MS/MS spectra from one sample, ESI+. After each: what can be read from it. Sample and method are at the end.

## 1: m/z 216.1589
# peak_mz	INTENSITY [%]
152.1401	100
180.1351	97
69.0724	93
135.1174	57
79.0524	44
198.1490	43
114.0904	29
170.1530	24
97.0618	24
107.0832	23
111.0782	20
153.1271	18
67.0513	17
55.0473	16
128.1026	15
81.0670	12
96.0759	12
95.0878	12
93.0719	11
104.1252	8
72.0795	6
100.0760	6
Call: Best ion formula, uncertain: C11H22NO3+. This scan alone may not settle the call. Retention time: 920 s.

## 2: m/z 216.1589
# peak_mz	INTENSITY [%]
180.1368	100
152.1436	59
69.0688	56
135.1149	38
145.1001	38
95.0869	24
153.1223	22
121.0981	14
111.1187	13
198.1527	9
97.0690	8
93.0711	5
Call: Ion C11H22NO3+, likely [M+H]+ of C11H21NO3; structure open. Retention time: 933 s.
Peak assignments: 69.0688 C5H9+ | 135.1149 C10H15+ (CH7NO3 lost) | 145.1001 C11H13+ (H9NO3 lost) | 152.1436 C10H18N+ (CH2O2 + H2O lost) | 180.1368 C11H18NO+ (2 H2O lost)
Candidates for C11H21NO3 [M+H]+, with the chance of each: 8-amino-9-methyl-7-oxodecanoic acid, CC(C)C(N)C(=O)CCCCCC(=O)O, p=13% | 4-amino-5-cyclohexyl-3-hydroxypentanoic acid, NC(CC1CCCCC1)C(O)CC(=O)O, p=3% | none of these, p=84%

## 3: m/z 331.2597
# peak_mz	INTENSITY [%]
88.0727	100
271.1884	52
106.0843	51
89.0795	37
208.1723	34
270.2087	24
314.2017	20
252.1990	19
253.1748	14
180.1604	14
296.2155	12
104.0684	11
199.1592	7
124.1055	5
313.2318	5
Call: Best ion formula, uncertain: C17H35N2O4+. This scan alone may not settle the call. Retention time: 986 s.

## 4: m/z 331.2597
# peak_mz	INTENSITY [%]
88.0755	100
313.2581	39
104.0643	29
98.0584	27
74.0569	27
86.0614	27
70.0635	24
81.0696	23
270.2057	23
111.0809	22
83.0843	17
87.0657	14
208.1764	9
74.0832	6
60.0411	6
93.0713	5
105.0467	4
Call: Ion C17H35N2O4+, likely [M+H]+ of C17H34N2O4; structure open. This scan alone may not settle the call. Retention time: 1010 s.
Peak assignments: 70.0635 C4H8N+ | 81.0696 C6H9+ | 83.0843 C6H11+ | 88.0755 C4H10NO+ | 98.0584 C5H8NO+ | 111.0809 C7H11O+ | 270.2057 C15H28NO3+ (C2H7NO lost)

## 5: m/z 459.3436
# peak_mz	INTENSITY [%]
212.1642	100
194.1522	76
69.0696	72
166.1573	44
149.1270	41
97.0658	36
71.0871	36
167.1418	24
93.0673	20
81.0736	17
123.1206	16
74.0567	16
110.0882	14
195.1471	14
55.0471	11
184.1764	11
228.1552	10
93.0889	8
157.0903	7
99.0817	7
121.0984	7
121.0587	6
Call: Best ion formula, uncertain: C24H47N2O6+. Retention time: 1059 s.
Peak assignments: 69.0696 C5H9+ | 97.0658 C6H9O+ | 149.1270 C6H17N2O2+ | 166.1573 C11H20N+ | 167.1418 C11H19O+ | 194.1522 C12H20NO+ | 195.1471 C11H19N2O+ | 212.1642 C12H22NO2+

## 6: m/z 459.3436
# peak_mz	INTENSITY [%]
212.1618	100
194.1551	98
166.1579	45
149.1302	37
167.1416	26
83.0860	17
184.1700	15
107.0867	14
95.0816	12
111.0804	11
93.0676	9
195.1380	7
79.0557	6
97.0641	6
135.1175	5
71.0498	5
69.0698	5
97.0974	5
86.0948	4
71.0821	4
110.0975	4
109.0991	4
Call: Best ion formula, uncertain: C24H47N2O6+. Retention time: 1070 s.
Peak assignments: 69.0698 C5H9+ | 71.0498 C4H7O+ | 83.0860 C6H11+ | 86.0948 C5H12N+ | 97.0641 C6H9O+ | 111.0804 C7H11O+ | 135.1175 C10H15+ | 166.1579 C11H20N+ | 167.1416 C11H19O+ | 184.1700 C11H22NO+ | 195.1380 C12H19O2+ | 212.1618 C12H22NO2+

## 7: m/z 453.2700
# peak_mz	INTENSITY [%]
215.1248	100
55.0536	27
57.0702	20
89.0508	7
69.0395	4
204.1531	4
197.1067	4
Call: Ion formula C21H41O10+; adduct and structure open. This scan alone may not settle the call. Much of the strong signal is not assigned to this ion. Retention time: 1071 s.

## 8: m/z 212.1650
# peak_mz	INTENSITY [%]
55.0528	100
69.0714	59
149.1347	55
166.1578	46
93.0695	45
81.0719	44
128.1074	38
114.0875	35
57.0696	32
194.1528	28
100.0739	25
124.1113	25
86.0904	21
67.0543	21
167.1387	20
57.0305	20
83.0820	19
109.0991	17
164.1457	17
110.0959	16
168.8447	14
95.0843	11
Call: Ion C12H22NO2+, likely [M+H]+ of C12H21NO2; structure open. Retention time: 1072 s.
Peak assignments: 55.0528 C4H7+ | 57.0696 C4H9+ | 67.0543 C5H7+ | 93.0695 C7H9+ | 95.0843 C7H11+ | 100.0739 C5H10NO+ | 110.0959 C7H12N+ | 124.1113 C8H14N+ (C4H8O2 lost) | 128.1074 C7H14NO+ (C5H8O lost) | 166.1578 C11H20N+ (CH2O2 lost) | 194.1528 C12H20NO+ (H2O lost)

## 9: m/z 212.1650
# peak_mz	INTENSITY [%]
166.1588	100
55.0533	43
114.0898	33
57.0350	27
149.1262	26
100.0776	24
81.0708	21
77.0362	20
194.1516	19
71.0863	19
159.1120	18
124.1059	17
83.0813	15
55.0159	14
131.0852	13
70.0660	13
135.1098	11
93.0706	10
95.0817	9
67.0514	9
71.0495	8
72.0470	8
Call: Ion C12H22NO2+, likely [M+H]+ of C12H21NO2; structure open. Retention time: 1073 s.
Peak assignments: 55.0533 C4H7+ | 70.0660 C4H8N+ | 71.0495 C4H7O+ | 71.0863 C5H11+ | 81.0708 C6H9+ | 93.0706 C7H9+ | 114.0898 C6H12NO+ (C6H10O lost) | 131.0852 C10H11+ (C2H11NO2 lost) | 166.1588 C11H20N+ (CH2O2 lost) | 194.1516 C12H20NO+ (H2O lost)

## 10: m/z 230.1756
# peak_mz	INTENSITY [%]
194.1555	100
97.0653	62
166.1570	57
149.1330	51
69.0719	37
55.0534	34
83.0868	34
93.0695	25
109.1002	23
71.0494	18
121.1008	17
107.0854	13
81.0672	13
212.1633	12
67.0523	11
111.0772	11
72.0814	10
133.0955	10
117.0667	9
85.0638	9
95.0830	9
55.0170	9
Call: Ion C12H24NO3+, likely [M+H]+ of C12H23NO3; structure open. Retention time: 1082 s.
Peak assignments: 55.0170 C3H3O+ | 55.0534 C4H7+ | 71.0494 C4H7O+ | 72.0814 C4H10N+ | 85.0638 C5H9O+ | 93.0695 C7H9+ | 97.0653 C6H9O+ | 107.0854 C8H11+ | 109.1002 C8H13+ | 121.1008 C9H13+ | 149.1330 C11H17+ (CH7NO3 lost) | 166.1570 C11H20N+ (CH2O2 + H2O lost) | 212.1633 C12H22NO2+ (H2O lost)
Candidates for C12H23NO3 [M+H]+, with the chance of each: 12-amino-12-oxododecanoic acid, NC(=O)CCCCCCCCCCC(=O)O (in silico), p=20% | none of these, p=80%

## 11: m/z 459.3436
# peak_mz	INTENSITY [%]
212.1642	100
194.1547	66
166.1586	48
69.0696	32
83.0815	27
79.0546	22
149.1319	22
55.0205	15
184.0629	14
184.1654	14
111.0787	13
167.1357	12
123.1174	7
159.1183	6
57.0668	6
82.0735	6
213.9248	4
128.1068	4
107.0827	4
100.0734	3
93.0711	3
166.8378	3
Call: Best ion formula, uncertain: C24H47N2O6+. Retention time: 1083 s.
Peak assignments: 69.0696 C5H9+ | 79.0546 C6H7+ | 111.0787 C7H11O+ | 123.1174 C9H15+ | 149.1319 C11H17+ | 166.1586 C11H20N+ | 194.1547 C12H20NO+ | 212.1642 C12H22NO2+

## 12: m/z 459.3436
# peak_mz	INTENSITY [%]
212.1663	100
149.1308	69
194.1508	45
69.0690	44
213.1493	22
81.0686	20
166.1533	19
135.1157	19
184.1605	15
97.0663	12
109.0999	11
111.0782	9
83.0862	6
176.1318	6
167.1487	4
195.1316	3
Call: Ion formula C24H47N2O6+; adduct and structure open. Another ion of the same compound would help confirm this. Retention time: 1085 s.

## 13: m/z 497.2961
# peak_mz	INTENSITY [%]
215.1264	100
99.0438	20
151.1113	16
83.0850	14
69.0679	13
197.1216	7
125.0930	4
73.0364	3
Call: Best ion formula, uncertain: C23H45O11+. This scan alone may not settle the call. Retention time: 1090 s.
Peak assignments: 83.0850 C6H11+ | 99.0438 C5H7O2+ | 151.1113 C10H15O+ | 215.1264 C11H19O4+

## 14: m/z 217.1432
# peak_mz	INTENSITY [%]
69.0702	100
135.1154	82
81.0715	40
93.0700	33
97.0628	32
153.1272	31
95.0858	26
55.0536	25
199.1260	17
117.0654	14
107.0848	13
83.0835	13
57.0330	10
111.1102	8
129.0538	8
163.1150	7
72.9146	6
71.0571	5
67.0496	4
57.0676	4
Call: Likely Undecanedioic acid, O=C(O)CCCCCCCCCC(=O)O (C11H20O4, [M+H]+). Retention time: 1128 s.
Peak assignments: 55.0536 C4H7+ | 57.0330 C3H5O+ | 69.0702 C5H9+ | 93.0700 C7H9+ | 95.0858 C7H11+ | 107.0848 C8H11+ | 129.0538 C6H9O3+ (C5H12O lost) | 135.1154 C10H15+ (CH6O4 lost) | 153.1272 C10H17O+ (CH2O2 + H2O lost)
Candidates for C11H20O4 [M+H]+, with the chance of each: Undecanedioic acid, O=C(O)CCCCCCCCCC(=O)O, p=83% | none of these, p=17%

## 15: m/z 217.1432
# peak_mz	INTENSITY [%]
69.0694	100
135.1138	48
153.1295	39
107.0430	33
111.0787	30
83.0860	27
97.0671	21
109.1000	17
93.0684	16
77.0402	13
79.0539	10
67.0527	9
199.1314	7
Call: Ion C11H21O4+, likely [M+H]+ of C11H20O4; structure open. Retention time: 1140 s.
Peak assignments: 67.0527 C5H7+ | 69.0694 C5H9+ | 79.0539 C6H7+ | 83.0860 C6H11+ | 93.0684 C7H9+ | 109.1000 C8H13+ | 111.0787 C7H11O+ | 199.1314 C11H19O3+ (H2O lost)
Candidates for C11H20O4 [M+H]+, with the chance of each: Undecanedioic acid, O=C(O)CCCCCCCCCC(=O)O, p=16% | none of these, p=84%

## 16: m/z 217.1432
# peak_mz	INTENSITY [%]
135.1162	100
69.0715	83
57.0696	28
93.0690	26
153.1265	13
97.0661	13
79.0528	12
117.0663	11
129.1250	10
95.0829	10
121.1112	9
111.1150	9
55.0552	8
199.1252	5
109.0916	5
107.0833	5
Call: Likely Undecanedioic acid, O=C(O)CCCCCCCCCC(=O)O (C11H20O4, [M+H]+). Likely class: Fatty Acyls. Retention time: 1141 s.
Peak assignments: 55.0552 C4H7+ | 57.0696 C4H9+ | 79.0528 C6H7+ | 93.0690 C7H9+ | 111.1150 C8H15+ | 135.1162 C10H15+ (CH6O4 lost) | 153.1265 C10H17O+ (CH2O2 + H2O lost)
Candidates for C11H20O4 [M+H]+, with the chance of each: Undecanedioic acid, O=C(O)CCCCCCCCCC(=O)O, p=82% | none of these, p=18%

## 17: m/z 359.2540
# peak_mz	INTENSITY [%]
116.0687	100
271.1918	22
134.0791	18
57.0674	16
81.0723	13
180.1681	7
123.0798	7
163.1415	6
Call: Best ion formula, uncertain: C18H35N2O5+. This scan alone may not settle the call. Retention time: 1170 s.
Peak assignments: 116.0687 C5H10NO2+ | 123.0798 C8H11O+

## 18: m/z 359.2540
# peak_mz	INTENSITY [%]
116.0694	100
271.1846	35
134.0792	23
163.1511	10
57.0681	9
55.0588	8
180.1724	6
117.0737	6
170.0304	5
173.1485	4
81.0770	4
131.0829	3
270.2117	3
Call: Best ion formula, uncertain: C18H35N2O5+. This scan alone may not settle the call. Retention time: 1171 s.
Peak assignments: 116.0694 C5H10NO2+ | 134.0792 C5H12NO3+ | 180.1724 C12H22N+

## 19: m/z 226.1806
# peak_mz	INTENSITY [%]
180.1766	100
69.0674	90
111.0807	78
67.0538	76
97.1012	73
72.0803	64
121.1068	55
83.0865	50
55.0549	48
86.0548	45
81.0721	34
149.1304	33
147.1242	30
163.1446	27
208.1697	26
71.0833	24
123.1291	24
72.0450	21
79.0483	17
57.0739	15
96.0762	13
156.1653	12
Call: Ion formula C13H24NO2+; adduct and structure open. Retention time: 1192 s.
Peak assignments: 55.0549 C4H7+ | 67.0538 C5H7+ | 72.0450 C3H6NO+ | 72.0803 C4H10N+ | 83.0865 C6H11+ | 97.1012 C7H13+ | 111.0807 C7H11O+ | 149.1304 C11H17+ (C2H7NO2 lost) | 208.1697 C13H22NO+ (H2O lost)

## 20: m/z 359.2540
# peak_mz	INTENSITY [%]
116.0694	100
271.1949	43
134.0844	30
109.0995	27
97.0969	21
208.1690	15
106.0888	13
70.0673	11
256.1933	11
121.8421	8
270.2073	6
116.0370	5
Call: Best ion formula, uncertain: C18H35N2O5+. This scan alone may not settle the call. Retention time: 1196 s.
Peak assignments: 109.0995 C8H13+ | 116.0694 C5H10NO2+ | 208.1690 C13H22NO+ | 270.2073 C15H28NO3+ (C3H7NO2 lost)

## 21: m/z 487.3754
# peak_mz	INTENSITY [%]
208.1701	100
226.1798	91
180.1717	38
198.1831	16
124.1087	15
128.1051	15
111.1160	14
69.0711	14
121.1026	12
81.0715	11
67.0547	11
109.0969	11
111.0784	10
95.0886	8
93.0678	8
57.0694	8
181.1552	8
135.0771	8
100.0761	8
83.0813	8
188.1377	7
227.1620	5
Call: Best ion formula, uncertain: C26H51N2O6+. Retention time: 1197 s.
Peak assignments: 57.0694 C4H9+ | 67.0547 C5H7+ | 69.0711 C5H9+ | 100.0761 C5H10NO+ | 111.1160 C8H15+ | 128.1051 C7H14NO+ | 135.0771 C4H11N2O3+ | 198.1831 C12H24NO+ | 208.1701 C13H22NO+ | 226.1798 C13H24NO2+ | 227.1620 C13H23O3+

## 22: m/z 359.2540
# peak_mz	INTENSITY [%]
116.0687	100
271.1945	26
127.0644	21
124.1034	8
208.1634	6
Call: Best ion formula, uncertain: C18H35N2O5+. This scan alone may not settle the call. Retention time: 1197 s.
Peak assignments: 116.0687 C5H10NO2+

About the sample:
Organism: Vibrio cholerae
Acquired on: 6530A Q-TOF LC/MS
Preparation in this study: Cells washed with PBS, extracted with methanol:acetonitrile:ethyl acetate (1:1:1) by sonication, resuspended in water:acetonitrile 80:20. Nano-LC C18 with Q-TOF 6530 in positive mode, data-dependent MS2.
Strain: O1 El Tor A1552 smooth variant
Medium: Lysogeny Broth
Study: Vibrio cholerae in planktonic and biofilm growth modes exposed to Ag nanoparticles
